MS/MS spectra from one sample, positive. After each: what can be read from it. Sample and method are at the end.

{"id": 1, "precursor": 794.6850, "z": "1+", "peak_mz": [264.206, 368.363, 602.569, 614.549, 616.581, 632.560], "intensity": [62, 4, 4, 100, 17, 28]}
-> Likely formula C48H93NO8 ([M+H-H2O]+, ion C48H92NO7+). Likely class: Sphingolipids. This scan alone may not settle the call. Elutes at 24.4 min.

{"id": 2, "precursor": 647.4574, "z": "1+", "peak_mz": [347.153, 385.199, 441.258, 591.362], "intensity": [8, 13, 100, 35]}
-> Ion formula C42H64O3P+; adduct and structure open. This scan alone may not settle the call. Elutes at 24.5 min.

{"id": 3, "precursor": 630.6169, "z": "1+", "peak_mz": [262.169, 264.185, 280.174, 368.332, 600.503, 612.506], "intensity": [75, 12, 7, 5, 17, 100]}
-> Ion formula C42H80NO2+; adduct and structure open. This scan alone may not settle the call. Much of the strong signal is not assigned to this ion. Elutes at 24.5 min.

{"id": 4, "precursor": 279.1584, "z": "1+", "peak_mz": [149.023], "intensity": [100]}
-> Likely formula C16H22O4 ([M+H]+, ion C16H23O4+). Likely class: Benzene and substituted derivatives. Elutes at 24.6 min.
Structure candidates for C16H22O4 [M+H]+, most likely first: Dibutyl phthalate, CCCCOC(=O)c1ccccc1C(=O)OCCCC: 27%; Diisobutyl phthalate, CC(C)COC(=O)c1ccccc1C(=O)OCC(C)C: 7%; Octyl hydrogen phthalate, CCCCCCCCOC(=O)c1ccccc1C(=O)O: 7%; MEHP, CCCCC(CC)COC(=O)c1ccccc1C(=O)O: 5%; other: 54%

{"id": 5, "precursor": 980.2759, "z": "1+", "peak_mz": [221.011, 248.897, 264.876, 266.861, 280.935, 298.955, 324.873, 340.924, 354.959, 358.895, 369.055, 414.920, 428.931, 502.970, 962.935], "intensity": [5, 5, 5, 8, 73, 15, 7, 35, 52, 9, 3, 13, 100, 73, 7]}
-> Likely formula C45H51NO22 ([M+Na]+, ion C45H51NNaO22+). This scan alone may not settle the call. Elutes at 24.6 min.

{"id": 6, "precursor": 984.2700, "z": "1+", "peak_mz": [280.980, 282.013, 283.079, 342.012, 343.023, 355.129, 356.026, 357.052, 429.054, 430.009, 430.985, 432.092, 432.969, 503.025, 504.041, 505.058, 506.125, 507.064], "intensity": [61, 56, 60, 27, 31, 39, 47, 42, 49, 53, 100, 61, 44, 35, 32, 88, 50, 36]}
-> Reads as siloxane background ion. This scan alone may not settle the call. Elutes at 24.6 min.

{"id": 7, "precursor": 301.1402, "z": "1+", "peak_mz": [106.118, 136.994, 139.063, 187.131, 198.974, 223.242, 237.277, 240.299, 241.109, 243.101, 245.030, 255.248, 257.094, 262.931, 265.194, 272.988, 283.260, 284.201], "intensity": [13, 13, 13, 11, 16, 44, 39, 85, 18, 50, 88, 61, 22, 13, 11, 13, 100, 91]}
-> Ion formula probably C16H22NaO4+. This scan alone may not settle the call. Elutes at 24.7 min.

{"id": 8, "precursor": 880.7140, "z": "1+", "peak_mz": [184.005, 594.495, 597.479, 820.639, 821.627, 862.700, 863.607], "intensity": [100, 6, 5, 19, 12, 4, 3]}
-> Ion formula probably C52H99NO7P+. This scan alone may not settle the call. Elutes at 24.8 min.

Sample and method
Organism or sample type: Homo sapiens
Acquired on: LTQ Velos ETD
Method: LC-MS/MS lipidomics positive mode
Material: blood plasma
Clinical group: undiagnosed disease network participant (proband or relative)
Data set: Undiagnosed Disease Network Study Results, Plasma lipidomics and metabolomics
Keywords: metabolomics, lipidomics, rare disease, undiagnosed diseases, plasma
